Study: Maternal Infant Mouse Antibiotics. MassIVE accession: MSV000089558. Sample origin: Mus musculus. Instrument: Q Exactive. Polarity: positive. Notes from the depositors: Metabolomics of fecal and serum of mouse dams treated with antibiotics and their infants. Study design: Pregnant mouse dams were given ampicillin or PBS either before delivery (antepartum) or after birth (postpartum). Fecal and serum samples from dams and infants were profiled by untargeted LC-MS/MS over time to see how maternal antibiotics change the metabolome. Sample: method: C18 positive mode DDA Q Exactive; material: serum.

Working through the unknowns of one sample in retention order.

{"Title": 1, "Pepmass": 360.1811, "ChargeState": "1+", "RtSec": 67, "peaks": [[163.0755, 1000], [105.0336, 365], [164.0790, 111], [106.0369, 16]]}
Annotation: Tentatively Di(propylene glycol) dibenzoate, CC(COCC(C)OC(=O)c1ccccc1)OC(=O)c1ccccc1 (C20H22O5, [M+NH4]+). Likely class: Benzene and substituted derivatives. Estimated probability 0.63.
Possible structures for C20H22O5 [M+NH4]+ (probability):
  Di(propylene glycol) dibenzoate, CC(COCC(C)OC(=O)c1ccccc1)OC(=O)c1ccccc1 (63%)
  2-(2-benzoyloxypropoxy)propyl benzoate, CC(COC(=O)c1ccccc1)OCC(C)OC(=O)c1ccccc1 (14%)
  2-(1-benzoyloxypropan-2-yloxy)propyl benzoate, CC(COC(=O)c1ccccc1)OC(C)COC(=O)c1ccccc1 (6%)
  3-(3-benzoyloxypropoxy)propyl benzoate, O=C(OCCCOCCCOC(=O)c1ccccc1)c1ccccc1 (4%)
  not listed (13%)
Fragment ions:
  m/z 163.0755 C10H11O2+
  m/z 105.0336 C7H5O+

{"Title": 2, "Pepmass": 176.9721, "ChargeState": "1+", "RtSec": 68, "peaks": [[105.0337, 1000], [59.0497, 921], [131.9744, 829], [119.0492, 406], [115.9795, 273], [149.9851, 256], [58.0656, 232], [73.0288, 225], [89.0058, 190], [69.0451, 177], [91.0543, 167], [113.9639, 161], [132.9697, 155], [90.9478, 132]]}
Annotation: Reads as iron adduct ion (FeC3H7NO4+). A better scan would help confirm this. Estimated probability 0.93.

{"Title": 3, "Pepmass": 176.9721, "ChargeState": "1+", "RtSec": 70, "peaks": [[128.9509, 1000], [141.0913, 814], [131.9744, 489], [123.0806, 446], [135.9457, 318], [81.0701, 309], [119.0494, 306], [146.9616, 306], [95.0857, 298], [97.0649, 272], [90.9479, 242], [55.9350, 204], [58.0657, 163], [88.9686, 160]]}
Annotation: Reads as iron adduct ion (FeC3H7NO4+). Estimated probability 0.94.

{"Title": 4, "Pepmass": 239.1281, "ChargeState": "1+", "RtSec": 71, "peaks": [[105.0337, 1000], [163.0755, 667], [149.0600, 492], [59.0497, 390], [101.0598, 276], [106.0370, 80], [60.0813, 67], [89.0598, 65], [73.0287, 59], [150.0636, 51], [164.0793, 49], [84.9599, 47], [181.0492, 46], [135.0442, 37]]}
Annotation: Ion C13H19O4+, likely [M+H]+ of C13H18O4; structure open. Estimated probability 0.71.
Fragment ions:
  m/z 181.0492 C9H9O4+ (C4H10 lost)
  m/z 163.0755 C10H11O2+ (C3H8O2 lost)
  m/z 149.0600 C9H9O2+ (C4H10O2 lost)
  m/z 105.0337 C7H5O+
  m/z 101.0598 C5H9O2+
  m/z 89.0598 C4H9O2+
  m/z 73.0287 C3H5O2+
  m/z 59.0497 C3H7O+

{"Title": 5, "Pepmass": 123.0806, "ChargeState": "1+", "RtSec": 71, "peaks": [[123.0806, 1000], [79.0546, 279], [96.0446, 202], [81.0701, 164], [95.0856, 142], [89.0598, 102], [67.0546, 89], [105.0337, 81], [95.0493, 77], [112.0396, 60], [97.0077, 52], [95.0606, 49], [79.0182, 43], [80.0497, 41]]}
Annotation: Ion C8H11O+, likely [M+H]+ of C8H10O; structure open. Estimated probability 0.82.
Possible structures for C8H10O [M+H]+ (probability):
  2-Phenylethanol, OCCc1ccccc1 (12%)
  1-Phenylethanol, CC(O)c1ccccc1 (5%)
  2-Ethylphenol, CCc1ccccc1O (5%)
  not listed (78%)
Fragment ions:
  m/z 123.0806 precursor
  m/z 95.0856 C7H11+ (CO lost)
  m/z 95.0493 C6H7O+ (C2H4 lost)
  m/z 81.0701 C6H9+ (C2H2O lost)
  m/z 79.0546 C6H7+ (C2H4O lost)
  m/z 79.0182 C5H3O+ (C3H8 lost)
  m/z 67.0546 C5H7+ (C3H4O lost)

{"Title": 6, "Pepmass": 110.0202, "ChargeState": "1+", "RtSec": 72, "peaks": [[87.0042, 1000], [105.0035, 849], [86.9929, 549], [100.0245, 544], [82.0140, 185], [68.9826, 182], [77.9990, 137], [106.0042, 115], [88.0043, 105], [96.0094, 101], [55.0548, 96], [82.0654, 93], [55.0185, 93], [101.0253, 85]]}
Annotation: Reads as magnesium adduct ion (MgC2H4N3O+). Estimated probability 0.65.

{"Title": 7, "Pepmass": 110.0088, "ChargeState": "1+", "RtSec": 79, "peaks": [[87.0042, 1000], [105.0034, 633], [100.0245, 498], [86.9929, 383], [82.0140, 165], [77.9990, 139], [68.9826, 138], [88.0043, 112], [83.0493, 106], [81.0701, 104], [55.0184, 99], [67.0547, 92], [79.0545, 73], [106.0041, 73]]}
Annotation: Reads as magnesium adduct ion (MgC3H4NO2+). Estimated probability 0.96.

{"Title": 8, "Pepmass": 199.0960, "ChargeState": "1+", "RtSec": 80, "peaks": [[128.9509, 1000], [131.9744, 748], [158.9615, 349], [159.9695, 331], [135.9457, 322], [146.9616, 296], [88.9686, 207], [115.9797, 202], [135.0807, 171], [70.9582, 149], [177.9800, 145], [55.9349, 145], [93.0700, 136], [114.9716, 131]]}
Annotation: Ion C10H15O4+, likely [M+H]+ of C10H14O4; structure open. Much of the strong signal is not assigned to this ion.
